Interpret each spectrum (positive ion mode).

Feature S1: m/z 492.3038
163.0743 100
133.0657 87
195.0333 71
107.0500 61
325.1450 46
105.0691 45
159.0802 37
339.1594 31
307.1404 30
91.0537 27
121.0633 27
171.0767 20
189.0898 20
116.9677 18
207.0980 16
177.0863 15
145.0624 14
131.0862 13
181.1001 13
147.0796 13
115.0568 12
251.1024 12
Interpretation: Small ions: 131.0862 C10H11+, 107.0500 C7H7O+. Eluted at 400 s.

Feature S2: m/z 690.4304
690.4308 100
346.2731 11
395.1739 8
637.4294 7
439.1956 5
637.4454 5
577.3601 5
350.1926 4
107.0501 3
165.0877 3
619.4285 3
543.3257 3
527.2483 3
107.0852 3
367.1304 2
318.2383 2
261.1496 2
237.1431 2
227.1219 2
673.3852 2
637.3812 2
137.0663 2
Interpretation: Tentatively Enniatin A1, CCC(C)C1C(=O)OC(C(C)C)C(=O)N(C)C(C(C)CC)C(=O)OC(C(C)C)C(=O)N(C)C(C(C)C)C(=O)OC(C(C)C)C(=O)N1C or a related isomer (C35H61N3O9, [M+Na]+). This ion alone may not settle the call. Confidence 0.67. Eluted at 464 s.

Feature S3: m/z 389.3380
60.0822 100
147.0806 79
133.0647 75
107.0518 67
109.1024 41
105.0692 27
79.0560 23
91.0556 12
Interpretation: Ranked ion formulas (unconfirmed): C21H45N2O4+ (score 0.70, explains 77%). Small ions: 109.1024 C8H13+, 91.0556 C7H7+, 60.0822 C3H10N+. Eluted at 482 s.

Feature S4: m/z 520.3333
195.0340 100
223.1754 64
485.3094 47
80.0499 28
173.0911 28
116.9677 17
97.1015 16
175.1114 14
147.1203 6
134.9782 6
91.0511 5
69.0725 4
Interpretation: Small ions: 97.1015 C7H13+, 80.0499 C5H6N+. Eluted at 444 s.

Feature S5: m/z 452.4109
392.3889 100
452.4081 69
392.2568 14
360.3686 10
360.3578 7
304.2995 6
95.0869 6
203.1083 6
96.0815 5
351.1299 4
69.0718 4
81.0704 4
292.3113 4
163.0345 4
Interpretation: Main product ions: 392.3889 C26H50NO+, 304.2995 C21H38N+. C28H54NO3+; most likely C28H53NO3 as [M+H]+. No structure assigned. Confidence 0.72. Eluted at 463 s.

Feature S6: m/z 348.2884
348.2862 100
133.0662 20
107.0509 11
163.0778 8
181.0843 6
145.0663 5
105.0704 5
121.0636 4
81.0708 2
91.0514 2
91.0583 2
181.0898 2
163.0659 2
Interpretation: Small ions: 105.0704 C8H9+, 81.0708 C6H9+. Eluted at 455 s.

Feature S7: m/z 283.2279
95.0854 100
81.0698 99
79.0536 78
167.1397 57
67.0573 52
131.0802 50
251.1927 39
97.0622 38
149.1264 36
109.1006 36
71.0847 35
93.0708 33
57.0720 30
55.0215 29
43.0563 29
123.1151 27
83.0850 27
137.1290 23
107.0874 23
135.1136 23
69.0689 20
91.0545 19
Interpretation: The ion is C17H31O3+. A better scan would help confirm this. Confidence 0.91. Eluted at 444 s.

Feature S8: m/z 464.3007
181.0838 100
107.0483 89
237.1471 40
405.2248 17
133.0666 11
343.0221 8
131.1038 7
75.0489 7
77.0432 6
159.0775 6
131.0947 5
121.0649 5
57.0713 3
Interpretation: The ion is C26H42NO6+. A better scan would help confirm this. Confidence 0.93. Eluted at 405 s.

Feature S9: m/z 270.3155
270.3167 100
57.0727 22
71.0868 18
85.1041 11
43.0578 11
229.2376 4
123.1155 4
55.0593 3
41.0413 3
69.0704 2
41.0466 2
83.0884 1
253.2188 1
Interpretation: The ion is C18H40N+. A better scan would help confirm this. Eluted at 481 s.

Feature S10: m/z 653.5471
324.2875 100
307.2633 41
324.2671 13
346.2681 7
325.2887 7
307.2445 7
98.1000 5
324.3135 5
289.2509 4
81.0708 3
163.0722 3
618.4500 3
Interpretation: Ranked ion formulas (unconfirmed): C38H73N2O6+ (score 0.10, explains 84%). Eluted at 469 s.

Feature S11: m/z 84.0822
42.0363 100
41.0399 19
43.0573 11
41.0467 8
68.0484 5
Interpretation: Precursor loses C3H6 to 42.0363. Small ions: 41.0399 C3H5+. Eluted at 455 s.

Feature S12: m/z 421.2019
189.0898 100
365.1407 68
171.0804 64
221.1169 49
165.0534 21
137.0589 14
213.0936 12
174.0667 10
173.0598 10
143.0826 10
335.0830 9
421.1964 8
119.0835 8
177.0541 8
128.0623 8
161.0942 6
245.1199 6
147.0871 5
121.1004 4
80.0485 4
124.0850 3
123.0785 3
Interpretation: C26H29O5+; most likely C26H28O5 as [M+H]+. No structure assigned. Likely class: Isoflavonoids. Confidence 0.80. Eluted at 458 s.
Structure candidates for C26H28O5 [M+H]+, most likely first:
Kanzonol F, COc1c(CC=C(C)C)c(O)cc2c1C1Oc3cc4c(cc3C1CO2)C=CC(C)(C)O4: 0.07
COc1c(CC=C(C)C)c(O)cc2c1C1Oc3c(ccc4c3C=CC(C)(C)O4)C1CO2: 0.05
COc1c2c(cc3c1C1Oc4cc5c(cc4C1CO3)C=CC(C)(C)O5)OC(C)(C)CC2 (in silico): 0.04
other: 0.84

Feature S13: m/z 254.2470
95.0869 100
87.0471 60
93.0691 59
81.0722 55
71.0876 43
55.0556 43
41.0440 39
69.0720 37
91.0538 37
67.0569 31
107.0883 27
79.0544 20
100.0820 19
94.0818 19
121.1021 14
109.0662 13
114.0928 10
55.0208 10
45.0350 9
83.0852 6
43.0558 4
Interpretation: C16H32NO+; most likely C16H31NO as [M+H]+. No structure assigned. Eluted at 411 s.

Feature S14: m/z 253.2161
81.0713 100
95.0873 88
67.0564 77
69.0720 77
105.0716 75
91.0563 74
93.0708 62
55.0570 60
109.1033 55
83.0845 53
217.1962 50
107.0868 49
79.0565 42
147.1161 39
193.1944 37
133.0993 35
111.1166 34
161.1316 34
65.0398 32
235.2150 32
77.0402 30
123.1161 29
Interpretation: The ion is C16H29O2+. A better scan would help confirm this. Much of the strong signal is not assigned to this ion. Eluted at 405 s.

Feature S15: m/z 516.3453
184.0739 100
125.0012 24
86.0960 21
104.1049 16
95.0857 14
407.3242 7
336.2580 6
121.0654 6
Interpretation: Assigned ions: 184.0739 C5H15NO4P+, 125.0012 C2H6O4P+. Ion formula probably C27H51NO6P+. Confidence 0.82. Eluted at 449 s.
Structure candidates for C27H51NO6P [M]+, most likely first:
CIML B, CC1CCCCCCCCCCCCCC=CC(OP(=O)(O)OCC[N+](C)(C)C)C=CC=C(O)O1: 0.18
other: 0.82

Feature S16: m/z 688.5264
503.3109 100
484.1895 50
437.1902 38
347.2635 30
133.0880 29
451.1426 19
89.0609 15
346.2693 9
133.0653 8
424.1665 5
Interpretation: Ion formula probably C34H74NO12+. A better scan would help confirm this. Confidence 0.52. Eluted at 464 s.

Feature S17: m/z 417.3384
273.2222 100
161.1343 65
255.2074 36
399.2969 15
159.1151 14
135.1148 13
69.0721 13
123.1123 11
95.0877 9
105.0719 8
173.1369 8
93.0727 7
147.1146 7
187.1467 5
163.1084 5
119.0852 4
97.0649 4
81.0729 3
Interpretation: The ion is C27H45O3+. May be an in-source fragment. Eluted at 460 s.

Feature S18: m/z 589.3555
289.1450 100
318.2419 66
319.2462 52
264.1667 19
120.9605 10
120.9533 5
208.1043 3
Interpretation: Likely Cc1cc(CCC(=O)OCCOCCOCCOC(=O)CCc2cc(C)c(O)c(C(C)(C)C)c2)cc(C(C)(C)C)c1O (C34H50O8, [M+H]+). Likely class: Benzene and substituted derivatives. What was isolated is the M+2 isotope of that ion. Confidence 0.76. Eluted at 438 s.

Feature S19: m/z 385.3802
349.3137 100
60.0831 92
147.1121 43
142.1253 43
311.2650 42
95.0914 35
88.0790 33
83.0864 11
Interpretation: Small ions: 147.1121 C6H15N2O2+, 83.0864 C6H11+. Eluted at 454 s.

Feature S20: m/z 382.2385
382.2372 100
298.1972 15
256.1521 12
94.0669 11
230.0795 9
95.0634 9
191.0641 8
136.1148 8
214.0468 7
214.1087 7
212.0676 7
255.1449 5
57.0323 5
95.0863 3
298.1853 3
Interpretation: Small ions: 95.0863 C7H11+, 57.0323 C3H5O+. Eluted at 484 s.

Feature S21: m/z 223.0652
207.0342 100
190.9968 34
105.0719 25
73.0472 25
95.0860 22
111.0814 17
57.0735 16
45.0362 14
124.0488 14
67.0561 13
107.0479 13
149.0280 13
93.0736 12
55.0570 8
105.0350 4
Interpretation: Small ions: 111.0814 C7H11O+, 95.0860 C7H11+. Eluted at 473 s.

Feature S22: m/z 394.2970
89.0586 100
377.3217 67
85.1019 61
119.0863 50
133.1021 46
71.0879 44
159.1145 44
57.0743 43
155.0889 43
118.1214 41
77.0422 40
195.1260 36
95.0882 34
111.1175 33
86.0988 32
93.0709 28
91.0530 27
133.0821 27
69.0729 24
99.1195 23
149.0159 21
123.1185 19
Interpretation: Ion formula probably C23H40NO4+. A better scan would help confirm this. Eluted at 474 s.

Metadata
Instrument: TripleTOF 5600
Method: positive mode, TripleTOF 5600
Run type: pooled QC
Data set: Nitrogen deposition soil samples
Tags: untargeted soil metabolomics
